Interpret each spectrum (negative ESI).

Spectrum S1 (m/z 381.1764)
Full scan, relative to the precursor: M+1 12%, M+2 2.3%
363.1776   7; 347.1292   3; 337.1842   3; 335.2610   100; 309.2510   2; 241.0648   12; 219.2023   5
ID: Tentative composition C16H29O10-. This scan alone may not settle the call. Some main peaks are unassigned, so the spectrum may be mixed. Retention 29.0 min. CE 35.

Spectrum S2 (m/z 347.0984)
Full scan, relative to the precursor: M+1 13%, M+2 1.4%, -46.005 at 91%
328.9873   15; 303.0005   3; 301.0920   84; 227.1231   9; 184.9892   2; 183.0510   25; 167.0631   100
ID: Tentative composition C14H19O10-. Some main peaks are unassigned, so the spectrum may be mixed. Retention 29.2 min. CE 35.

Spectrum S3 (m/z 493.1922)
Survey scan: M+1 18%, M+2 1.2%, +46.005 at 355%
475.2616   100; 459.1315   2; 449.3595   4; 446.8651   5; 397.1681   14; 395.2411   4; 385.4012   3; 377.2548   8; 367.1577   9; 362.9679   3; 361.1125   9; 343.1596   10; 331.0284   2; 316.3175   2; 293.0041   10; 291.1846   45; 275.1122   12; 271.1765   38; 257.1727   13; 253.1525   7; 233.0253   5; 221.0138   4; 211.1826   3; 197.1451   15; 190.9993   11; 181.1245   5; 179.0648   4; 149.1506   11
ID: Tentative composition C21H33O13-. This ion alone may not settle the call. Some main peaks are unassigned, so the spectrum may be mixed. Retention 28.9 min. CE 35.

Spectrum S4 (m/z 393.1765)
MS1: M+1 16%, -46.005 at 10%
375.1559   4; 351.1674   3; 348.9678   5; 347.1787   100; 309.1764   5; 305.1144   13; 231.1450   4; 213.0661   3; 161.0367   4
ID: Tentative composition C17H29O10-. Some main peaks are unassigned, so the spectrum may be mixed. Retention 29.0 min. CE 35.

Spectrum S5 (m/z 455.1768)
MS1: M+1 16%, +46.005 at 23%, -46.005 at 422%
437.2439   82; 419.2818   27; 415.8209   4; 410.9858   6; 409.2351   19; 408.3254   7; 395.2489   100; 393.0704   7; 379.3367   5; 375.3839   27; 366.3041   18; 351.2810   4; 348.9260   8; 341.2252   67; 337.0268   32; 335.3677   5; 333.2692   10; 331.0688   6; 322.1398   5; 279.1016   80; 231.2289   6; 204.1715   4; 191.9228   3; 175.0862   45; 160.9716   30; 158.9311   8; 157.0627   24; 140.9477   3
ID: Tentative composition C18H31O13-. This ion alone may not settle the call. Some main peaks are unassigned, so the spectrum may be mixed. Retention 29.0 min. CE 35.

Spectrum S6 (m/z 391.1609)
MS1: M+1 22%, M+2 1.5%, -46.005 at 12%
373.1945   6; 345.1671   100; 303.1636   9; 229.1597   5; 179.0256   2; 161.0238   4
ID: Tentative composition C17H27O10-. This scan alone may not settle the call. Some main peaks are unassigned, so the spectrum may be mixed. Retention 29.2 min. CE 35.

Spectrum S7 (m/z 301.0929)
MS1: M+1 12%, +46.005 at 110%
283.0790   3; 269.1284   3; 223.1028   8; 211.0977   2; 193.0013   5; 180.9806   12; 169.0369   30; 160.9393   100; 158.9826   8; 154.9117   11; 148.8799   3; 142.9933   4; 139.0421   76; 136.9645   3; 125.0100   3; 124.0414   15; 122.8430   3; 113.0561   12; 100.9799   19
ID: Tentative composition C13H17O8-. Some main peaks are unassigned, so the spectrum may be mixed. Retention 29.2 min. CE 35.

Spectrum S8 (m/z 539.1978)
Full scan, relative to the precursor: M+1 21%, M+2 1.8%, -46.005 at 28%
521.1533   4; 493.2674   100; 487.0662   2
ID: Tentative composition C22H35O15-. This scan alone may not settle the call. Some main peaks are unassigned, so the spectrum may be mixed. Retention 28.9 min. CE 35.

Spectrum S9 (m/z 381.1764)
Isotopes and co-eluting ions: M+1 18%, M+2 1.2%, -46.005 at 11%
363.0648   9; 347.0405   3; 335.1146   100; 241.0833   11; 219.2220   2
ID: Tentative composition C16H29O10-. This scan alone may not settle the call. Some main peaks are unassigned, so the spectrum may be mixed. Retention 29.1 min. CE 35.

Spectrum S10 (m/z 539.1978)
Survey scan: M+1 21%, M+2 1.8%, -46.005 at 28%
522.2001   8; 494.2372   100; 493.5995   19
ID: Tentative composition C22H35O15-. Some main peaks are unassigned, so the spectrum may be mixed. Retention 28.9 min. CE 35.

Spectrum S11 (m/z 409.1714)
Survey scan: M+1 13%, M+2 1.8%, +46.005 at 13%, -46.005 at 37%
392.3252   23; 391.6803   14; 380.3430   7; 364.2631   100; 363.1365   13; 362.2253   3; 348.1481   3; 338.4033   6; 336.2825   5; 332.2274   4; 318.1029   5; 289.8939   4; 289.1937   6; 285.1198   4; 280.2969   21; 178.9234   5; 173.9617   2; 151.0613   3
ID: Tentative composition C17H29O11-. This scan alone may not settle the call. Some main peaks are unassigned, so the spectrum may be mixed. Retention 29.0 min. CE 35.

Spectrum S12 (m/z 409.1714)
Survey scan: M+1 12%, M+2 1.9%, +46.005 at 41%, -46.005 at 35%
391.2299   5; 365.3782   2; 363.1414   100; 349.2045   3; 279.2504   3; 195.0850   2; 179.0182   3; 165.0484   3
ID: Ion formula C17H29O11-; adduct and structure open. This scan alone may not settle the call. Some main peaks are unassigned, so the spectrum may be mixed. Retention 29.1 min. CE 35.

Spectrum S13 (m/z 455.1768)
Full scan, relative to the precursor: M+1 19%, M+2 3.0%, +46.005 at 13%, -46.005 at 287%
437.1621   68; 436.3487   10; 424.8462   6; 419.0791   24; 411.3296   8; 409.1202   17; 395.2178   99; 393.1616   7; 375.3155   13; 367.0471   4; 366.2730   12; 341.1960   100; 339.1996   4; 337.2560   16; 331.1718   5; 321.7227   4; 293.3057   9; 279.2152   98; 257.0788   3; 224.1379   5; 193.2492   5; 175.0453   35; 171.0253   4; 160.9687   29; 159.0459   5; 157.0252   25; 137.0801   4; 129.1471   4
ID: Tentative composition C18H31O13-. This ion alone may not settle the call. Some main peaks are unassigned, so the spectrum may be mixed. Retention 29.1 min. CE 35.

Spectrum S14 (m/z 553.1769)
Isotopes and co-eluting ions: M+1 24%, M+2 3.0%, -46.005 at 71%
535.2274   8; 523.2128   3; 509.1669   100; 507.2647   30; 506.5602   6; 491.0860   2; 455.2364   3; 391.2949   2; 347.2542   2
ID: Tentative composition C22H33O16-. This ion alone may not settle the call. Some main peaks are unassigned, so the spectrum may be mixed. Retention 29.0 min. CE 35.

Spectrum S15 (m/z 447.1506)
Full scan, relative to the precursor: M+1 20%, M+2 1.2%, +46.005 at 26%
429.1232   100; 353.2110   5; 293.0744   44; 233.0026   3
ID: Tentative composition C19H27O12-. This ion alone may not settle the call. Some main peaks are unassigned, so the spectrum may be mixed. Retention 28.9 min. CE 35.

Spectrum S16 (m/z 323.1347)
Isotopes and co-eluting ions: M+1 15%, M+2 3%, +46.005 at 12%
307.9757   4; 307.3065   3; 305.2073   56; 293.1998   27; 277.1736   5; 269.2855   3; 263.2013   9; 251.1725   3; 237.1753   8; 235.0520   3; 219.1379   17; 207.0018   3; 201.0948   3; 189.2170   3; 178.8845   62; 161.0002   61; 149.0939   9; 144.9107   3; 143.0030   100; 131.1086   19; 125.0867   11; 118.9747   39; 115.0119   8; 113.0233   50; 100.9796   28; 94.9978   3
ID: Tentative composition C13H23O9-. This scan alone may not settle the call. Some main peaks are unassigned, so the spectrum may be mixed. Retention 28.9 min. CE 35.

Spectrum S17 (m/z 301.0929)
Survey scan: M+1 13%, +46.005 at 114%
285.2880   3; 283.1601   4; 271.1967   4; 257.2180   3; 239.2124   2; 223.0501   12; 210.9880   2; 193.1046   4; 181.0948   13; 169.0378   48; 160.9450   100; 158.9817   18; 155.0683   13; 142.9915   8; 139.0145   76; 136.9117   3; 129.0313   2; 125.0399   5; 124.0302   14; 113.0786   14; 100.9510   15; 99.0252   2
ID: Tentative composition C13H17O8-. This scan alone may not settle the call. Some main peaks are unassigned, so the spectrum may be mixed. Retention 29.2 min. CE 35.

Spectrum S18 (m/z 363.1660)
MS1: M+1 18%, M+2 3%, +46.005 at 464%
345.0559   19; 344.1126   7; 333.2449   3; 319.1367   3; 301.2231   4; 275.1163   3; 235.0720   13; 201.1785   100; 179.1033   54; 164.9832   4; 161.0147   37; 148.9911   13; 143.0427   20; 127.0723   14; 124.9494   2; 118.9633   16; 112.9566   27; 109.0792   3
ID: Tentative composition C16H27O9-. This ion alone may not settle the call. Some main peaks are unassigned, so the spectrum may be mixed. Retention 28.9 min. CE 35.

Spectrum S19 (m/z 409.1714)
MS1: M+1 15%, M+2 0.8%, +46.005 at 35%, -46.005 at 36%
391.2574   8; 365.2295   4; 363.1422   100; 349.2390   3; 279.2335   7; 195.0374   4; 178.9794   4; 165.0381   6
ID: Ion formula C17H29O11-; adduct and structure open. This scan alone may not settle the call. Some main peaks are unassigned, so the spectrum may be mixed. Retention 29.1 min. CE 35.

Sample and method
Listed for the study as a whole: Petroselinum crispum, blank sample
Acquired on: LTQ-FT (Thermo Fisher Scientific)
Run details: organism: Petroselinum crispum; treatment: greenhouse grown, 15N labeled; tissue: shoot; cultivar: Paramount
Data set: LC-MS analysis of parsley
